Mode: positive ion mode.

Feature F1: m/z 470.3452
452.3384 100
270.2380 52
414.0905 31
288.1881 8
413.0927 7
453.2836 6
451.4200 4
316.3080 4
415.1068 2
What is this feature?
Tentative composition C26H48NO6+. It comes off at 19.7 min.

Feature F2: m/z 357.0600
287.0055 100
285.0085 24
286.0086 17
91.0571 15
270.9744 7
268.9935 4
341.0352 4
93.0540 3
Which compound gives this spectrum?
Reads as inorganic or metal-containing ion. A better scan would help confirm this. It comes off at 19.7 min.

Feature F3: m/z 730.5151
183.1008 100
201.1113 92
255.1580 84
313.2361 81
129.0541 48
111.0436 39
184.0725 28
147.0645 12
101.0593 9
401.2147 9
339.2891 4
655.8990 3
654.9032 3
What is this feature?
Small ions: 129.0541 C6H9O3+, 111.0436 C6H7O2+, 101.0593 C5H9O2+. It comes off at 19.8 min.

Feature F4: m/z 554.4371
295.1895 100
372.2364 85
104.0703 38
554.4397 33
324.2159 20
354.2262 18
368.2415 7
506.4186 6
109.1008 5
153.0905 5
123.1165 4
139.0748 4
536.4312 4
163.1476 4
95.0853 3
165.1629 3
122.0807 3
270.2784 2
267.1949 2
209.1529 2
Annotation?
Small ions: 109.1008 C8H13+, 104.0703 C4H10NO2+. Formula candidates: C32H60NO6+ (100% of fragment height). It comes off at 19.8 min.

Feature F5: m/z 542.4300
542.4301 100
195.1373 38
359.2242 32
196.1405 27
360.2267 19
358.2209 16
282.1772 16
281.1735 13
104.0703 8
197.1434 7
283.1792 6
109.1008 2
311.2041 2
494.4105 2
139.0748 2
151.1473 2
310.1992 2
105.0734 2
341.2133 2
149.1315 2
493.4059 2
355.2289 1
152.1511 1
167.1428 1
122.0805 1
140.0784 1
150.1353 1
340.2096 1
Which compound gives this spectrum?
Small ions: 151.1473 C11H19+, 109.1008 C8H13+, 104.0703 C4H10NO2+. It comes off at 19.9 min.

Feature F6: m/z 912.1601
340.0030 100
135.1163 24 C10H15+
153.1267 13
556.1379 4
97.0646 3
163.1109 2
181.1217 2
283.0175 2
93.0698 2
Best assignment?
[M+H]+ of C27H44N7O20P3S; a weak lead is 3-Hydroxy-3-methylglutaryl-CoA, CC(O)(CC(=O)O)CC(=O)SCCNC(=O)CCNC(=O)C(O)C(C)(C)COP(=O)(O)OP(=O)(O)OCC1OC(n2cnc3c(N)ncnc32)C(O)C1OP(=O)(O)O or something close to it. It comes off at 19.9 min.
Structure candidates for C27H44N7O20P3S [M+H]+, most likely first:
3-Hydroxy-3-methylglutaryl-CoA, CC(O)(CC(=O)O)CC(=O)SCCNC(=O)CCNC(=O)C(O)C(C)(C)COP(=O)(O)OP(=O)(O)OCC1OC(n2cnc3c(N)ncnc32)C(O)C1OP(=O)(O)O (38%)
something else (62%)

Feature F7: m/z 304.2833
304.2829 100 C17H38NO3+ precursor
256.2626 24 C16H34NO+
122.0808 14 C4H12NO3+
212.2366 3 C14H30N+
286.2735 2 C17H36NO2+
118.0859 2 C5H12NO2+
91.0540 1 C7H7+
Which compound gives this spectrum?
[M+H]+ of C17H37NO3; a weak lead is N,N-bis(2-hydroxyethyl)tridecan-1-amine oxide, CCCCCCCCCCCCC[N+]([O-])(CCO)CCO or something close to it. Class: Organonitrogen compounds. It comes off at 19.9 min.
Structure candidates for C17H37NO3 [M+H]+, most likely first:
N,N-bis(2-hydroxyethyl)tridecan-1-amine oxide, CCCCCCCCCCCCC[N+]([O-])(CCO)CCO (39%)
something else (61%)

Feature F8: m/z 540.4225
540.4232 100 C31H58NO6+ precursor
195.1371 44 C12H19O2+
281.1733 20 C16H25O4+
358.2204 12 C18H32NO6+
492.4029 3 C30H54NO4+
104.0701 2 C4H10NO2+
109.1007 2 C8H13+
139.0747 2 C8H11O2+
151.1473 2 C11H19+
149.1319 2
167.1426 1
Identity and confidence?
Tentative composition C31H58NO6+. It comes off at 20.0 min.

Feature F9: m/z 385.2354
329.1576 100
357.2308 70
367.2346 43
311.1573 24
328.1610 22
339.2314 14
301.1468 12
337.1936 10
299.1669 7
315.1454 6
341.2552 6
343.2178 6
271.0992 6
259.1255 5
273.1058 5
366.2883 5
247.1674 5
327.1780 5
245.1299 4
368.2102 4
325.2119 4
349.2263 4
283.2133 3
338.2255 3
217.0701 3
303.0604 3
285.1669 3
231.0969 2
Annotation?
Tentative composition C24H33O4+. A better scan would help confirm this. Much of the strong signal is not assigned to this ion. It comes off at 20.1 min.

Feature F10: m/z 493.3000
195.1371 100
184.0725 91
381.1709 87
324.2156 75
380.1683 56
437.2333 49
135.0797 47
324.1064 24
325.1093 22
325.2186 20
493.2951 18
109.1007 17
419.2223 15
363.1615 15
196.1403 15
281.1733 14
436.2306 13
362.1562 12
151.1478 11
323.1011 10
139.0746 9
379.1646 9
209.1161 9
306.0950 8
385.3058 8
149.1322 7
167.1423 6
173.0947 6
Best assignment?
Small ions: 167.1423 C11H19O+, 151.1478 C11H19+, 149.1322 C11H17+, 135.0797 C9H11O+, 109.1007 C8H13+. It comes off at 20.2 min.

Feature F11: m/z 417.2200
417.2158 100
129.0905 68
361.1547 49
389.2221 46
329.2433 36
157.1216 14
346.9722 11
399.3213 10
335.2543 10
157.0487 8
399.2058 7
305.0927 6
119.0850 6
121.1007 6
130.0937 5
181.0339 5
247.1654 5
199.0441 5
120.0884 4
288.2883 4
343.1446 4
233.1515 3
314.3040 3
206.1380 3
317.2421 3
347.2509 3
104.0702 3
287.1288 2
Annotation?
Small ions: 157.1216 C9H17O2+, 129.0905 C7H13O2+, 121.1007 C9H13+, 119.0850 C9H11+. It comes off at 20.4 min.

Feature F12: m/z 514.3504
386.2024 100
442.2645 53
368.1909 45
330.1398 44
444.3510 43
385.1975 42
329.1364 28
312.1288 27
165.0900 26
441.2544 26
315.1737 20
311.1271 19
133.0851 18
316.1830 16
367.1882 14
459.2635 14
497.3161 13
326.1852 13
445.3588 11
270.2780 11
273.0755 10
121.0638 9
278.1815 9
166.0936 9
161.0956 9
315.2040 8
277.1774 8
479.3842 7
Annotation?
Tentative composition C31H48NO5+. A better scan would help confirm this. Much of the strong signal is not assigned to this ion. It comes off at 20.4 min.

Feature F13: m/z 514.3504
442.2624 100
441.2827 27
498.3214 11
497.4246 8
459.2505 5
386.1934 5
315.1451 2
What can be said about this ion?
Tentative composition C31H48NO5+. A better scan would help confirm this. It comes off at 20.5 min.

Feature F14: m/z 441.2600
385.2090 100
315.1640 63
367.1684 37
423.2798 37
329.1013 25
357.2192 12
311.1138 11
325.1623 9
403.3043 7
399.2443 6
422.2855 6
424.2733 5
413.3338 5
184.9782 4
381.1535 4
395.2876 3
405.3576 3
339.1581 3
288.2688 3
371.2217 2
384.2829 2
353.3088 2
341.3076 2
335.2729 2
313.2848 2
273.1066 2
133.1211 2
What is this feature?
The ion is C27H37O5+. A better scan would help confirm this. Much of the strong signal is not assigned to this ion. It comes off at 20.5 min.

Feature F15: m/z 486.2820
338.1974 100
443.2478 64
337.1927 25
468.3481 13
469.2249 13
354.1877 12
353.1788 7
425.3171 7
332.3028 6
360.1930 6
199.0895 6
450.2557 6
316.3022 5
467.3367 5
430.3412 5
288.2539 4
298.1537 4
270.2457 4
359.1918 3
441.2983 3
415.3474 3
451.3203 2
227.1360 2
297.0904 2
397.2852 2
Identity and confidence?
Tentative composition C28H40NO6+. A better scan would help confirm this. It comes off at 20.6 min.

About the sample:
Organism: Homo sapiens
Instrument: LTQ Orbitrap Velos
Study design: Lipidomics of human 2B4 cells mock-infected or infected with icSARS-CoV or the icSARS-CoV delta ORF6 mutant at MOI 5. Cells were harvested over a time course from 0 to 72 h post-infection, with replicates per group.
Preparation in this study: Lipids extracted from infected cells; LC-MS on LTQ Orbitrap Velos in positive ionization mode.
Sample: treatment: mock infection; time: 24 h post-infection; material: cells; method: lipidomics, positive ionization, LTQ Orbitrap Velos; strain: 2B4; dose: MOI 5
Dataset: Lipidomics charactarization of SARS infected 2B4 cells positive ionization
Keywords: proteomics
